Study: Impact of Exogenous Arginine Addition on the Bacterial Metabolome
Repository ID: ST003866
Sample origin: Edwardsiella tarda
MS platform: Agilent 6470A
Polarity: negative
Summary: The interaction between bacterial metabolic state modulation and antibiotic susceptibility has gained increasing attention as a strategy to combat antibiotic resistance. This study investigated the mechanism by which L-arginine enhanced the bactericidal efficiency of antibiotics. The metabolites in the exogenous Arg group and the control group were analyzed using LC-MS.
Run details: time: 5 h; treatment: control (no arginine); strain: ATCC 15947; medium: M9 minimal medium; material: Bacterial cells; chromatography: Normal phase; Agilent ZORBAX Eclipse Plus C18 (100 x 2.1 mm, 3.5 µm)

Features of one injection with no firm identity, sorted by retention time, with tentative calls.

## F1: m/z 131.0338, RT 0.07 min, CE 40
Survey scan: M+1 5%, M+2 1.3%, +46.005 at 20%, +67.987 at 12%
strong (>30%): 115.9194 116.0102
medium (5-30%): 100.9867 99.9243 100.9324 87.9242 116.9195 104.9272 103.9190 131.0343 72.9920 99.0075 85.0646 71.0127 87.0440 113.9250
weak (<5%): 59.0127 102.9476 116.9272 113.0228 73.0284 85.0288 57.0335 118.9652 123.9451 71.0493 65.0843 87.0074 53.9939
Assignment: Best ion formula, uncertain: C5H7O4-. Some main peaks are unassigned, so the spectrum may be mixed.

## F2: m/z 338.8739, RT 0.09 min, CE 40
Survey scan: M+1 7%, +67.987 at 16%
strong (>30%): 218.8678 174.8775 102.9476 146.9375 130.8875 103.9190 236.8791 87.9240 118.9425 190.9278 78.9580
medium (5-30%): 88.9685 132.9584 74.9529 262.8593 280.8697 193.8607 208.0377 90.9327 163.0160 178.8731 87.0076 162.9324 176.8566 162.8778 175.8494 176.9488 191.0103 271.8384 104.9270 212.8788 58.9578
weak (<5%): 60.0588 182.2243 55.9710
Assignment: Reads as inorganic or metal-containing ion. (p = 0.80)

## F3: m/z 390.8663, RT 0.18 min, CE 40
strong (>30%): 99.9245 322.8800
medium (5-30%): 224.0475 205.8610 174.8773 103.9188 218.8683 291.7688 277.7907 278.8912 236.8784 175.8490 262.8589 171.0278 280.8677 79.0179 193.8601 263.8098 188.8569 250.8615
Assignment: Reads as inorganic or metal-containing ion. (p = 0.80) The spectrum may be mixed.

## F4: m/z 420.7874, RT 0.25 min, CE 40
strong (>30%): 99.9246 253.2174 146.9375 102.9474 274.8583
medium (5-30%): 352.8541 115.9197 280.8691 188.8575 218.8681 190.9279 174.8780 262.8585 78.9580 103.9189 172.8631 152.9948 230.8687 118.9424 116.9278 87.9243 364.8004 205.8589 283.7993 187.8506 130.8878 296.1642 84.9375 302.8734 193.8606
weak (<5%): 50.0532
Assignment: Reads as inorganic or metal-containing ion. (p = 0.80) The spectrum may be mixed.

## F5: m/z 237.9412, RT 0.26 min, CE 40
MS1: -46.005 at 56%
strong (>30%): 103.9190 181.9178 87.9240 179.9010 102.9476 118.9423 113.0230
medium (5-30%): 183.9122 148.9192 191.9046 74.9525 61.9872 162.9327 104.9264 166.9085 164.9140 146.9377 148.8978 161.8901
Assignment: Reads as inorganic or metal-containing ion. (p = 0.80)

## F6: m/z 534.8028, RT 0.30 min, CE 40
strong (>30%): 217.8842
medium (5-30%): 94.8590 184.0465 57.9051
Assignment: Reads as inorganic or metal-containing ion. (p = 0.65) The spectrum may be mixed.

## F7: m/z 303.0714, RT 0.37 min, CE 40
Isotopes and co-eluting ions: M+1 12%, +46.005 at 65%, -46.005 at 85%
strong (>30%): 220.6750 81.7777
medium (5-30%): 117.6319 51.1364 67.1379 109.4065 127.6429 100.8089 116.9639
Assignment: Best ion formula, uncertain: C12H15O9-. This ion alone may not settle the call. Some main peaks are unassigned, so the spectrum may be mixed.

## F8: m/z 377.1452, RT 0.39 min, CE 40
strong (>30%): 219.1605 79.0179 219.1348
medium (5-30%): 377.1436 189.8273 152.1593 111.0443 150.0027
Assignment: Formula candidates: C17H21N4O6- (score 0.41, explains 78%). The spectrum may be mixed.

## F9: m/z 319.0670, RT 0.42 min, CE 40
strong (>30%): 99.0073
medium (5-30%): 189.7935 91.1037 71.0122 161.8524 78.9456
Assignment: Formula candidates: C13H11N4O6- (score 0.20, explains 42%). The spectrum may be mixed.

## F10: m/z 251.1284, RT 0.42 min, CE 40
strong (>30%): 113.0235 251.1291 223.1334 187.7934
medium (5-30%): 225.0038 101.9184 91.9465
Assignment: Best ion formula, uncertain: C14H19O4-. (p = 0.62) The spectrum may be mixed.
Peaks:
- 113.0235 C5H5O3- (loss of C9H14O)
- 223.1334 C13H19O3- (loss of CO)
- 251.1291 precursor

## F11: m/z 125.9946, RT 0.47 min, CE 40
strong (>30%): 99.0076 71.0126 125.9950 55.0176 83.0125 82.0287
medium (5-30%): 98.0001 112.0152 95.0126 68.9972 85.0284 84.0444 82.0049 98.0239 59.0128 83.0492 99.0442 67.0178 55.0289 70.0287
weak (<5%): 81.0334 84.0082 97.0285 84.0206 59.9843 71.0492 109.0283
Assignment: Best ion formula, uncertain: C3N3O3-. This ion alone may not settle the call. Some main peaks are unassigned, so the spectrum may be mixed. The spectrum may be mixed.

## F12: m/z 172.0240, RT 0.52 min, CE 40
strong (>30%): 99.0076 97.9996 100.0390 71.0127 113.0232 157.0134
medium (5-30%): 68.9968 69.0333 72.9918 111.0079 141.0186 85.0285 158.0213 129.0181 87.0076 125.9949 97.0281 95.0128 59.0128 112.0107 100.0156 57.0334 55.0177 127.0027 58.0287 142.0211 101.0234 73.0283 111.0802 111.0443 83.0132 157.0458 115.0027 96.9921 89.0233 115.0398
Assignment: Formula candidates: C6H6NO5- (score 0.81, explains 97%). Assuming C6H6NO5-: fragment formulas: 129.0181 C5H5O4-, 127.0027 C5H3O4-, 115.0027 C4H3O4-, 113.0232 C5H5O3-, 111.0079 C5H3O3-, 101.0234 C4H5O3-, 100.0390 C4H6NO2-, 99.0076 C4H3O3-, 97.0281 C5H5O2-, 96.9921 C4HO3-, 95.0128 C5H3O2-, 89.0233 C3H5O3-, 87.0076 C3H3O3-, 85.0285 C4H5O2-, 83.0132 C4H3O2-, 73.0283 C3H5O2-, 72.9918 C2HO3-, 71.0127 C3H3O2-, 69.0333 C4H5O-, 68.9968 C3HO2-, 59.0128 C2H3O2-, 58.0287 C2H4NO-, 57.0334 C3H5O-, 55.0177 C3H3O-. The spectrum may be mixed.

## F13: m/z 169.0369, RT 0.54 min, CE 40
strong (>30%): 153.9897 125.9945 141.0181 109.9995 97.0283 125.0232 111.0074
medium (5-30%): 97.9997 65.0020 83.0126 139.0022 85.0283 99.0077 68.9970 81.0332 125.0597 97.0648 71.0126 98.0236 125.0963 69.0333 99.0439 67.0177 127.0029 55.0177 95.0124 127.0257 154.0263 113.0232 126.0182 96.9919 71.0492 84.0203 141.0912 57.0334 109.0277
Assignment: No annotation. The spectrum may be mixed.

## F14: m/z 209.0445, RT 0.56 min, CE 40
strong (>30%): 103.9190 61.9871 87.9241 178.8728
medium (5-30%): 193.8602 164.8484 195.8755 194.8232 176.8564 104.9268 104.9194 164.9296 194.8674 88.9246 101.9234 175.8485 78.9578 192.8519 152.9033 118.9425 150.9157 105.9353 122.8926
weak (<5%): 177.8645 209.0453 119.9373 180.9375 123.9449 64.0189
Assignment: Reads as inorganic or metal-containing ion. (p = 0.65) The spectrum may be mixed.

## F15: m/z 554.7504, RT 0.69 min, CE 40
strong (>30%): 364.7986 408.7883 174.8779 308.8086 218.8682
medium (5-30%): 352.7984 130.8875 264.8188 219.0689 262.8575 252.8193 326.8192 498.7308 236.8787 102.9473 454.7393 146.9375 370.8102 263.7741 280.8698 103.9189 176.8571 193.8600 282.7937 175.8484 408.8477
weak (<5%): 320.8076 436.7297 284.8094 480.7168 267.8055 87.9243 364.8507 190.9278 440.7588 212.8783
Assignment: Reads as inorganic or metal-containing ion. (p = 0.80) The spectrum may be mixed.
